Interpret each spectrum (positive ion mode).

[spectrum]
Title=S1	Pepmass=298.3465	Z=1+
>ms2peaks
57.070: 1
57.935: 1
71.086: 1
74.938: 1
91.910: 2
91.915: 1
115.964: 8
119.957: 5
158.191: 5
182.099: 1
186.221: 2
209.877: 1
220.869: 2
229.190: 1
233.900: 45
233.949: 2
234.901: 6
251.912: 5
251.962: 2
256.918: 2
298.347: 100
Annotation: The ion is C20H44N+. A better scan would help confirm this. It comes off at 835 s.

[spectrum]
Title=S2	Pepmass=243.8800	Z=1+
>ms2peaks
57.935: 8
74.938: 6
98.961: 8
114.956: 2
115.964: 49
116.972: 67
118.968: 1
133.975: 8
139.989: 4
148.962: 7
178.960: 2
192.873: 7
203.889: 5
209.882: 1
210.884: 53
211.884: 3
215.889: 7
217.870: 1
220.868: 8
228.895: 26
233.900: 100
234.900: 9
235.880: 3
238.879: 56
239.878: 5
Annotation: Reads as inorganic or metal-containing ion. It comes off at 836 s.

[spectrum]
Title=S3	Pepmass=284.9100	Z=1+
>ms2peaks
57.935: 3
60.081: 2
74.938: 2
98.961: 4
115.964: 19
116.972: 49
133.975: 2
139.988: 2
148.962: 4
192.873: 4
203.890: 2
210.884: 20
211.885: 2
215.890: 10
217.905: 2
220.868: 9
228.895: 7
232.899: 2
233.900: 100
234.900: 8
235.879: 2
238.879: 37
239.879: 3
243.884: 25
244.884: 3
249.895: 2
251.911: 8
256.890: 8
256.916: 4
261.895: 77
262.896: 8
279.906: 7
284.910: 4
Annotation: Reads as inorganic or metal-containing ion. It comes off at 836 s.

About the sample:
Instrument: Q Exactive
Run type: blank
Data set: ABX 3D Mouse Plates 22-28
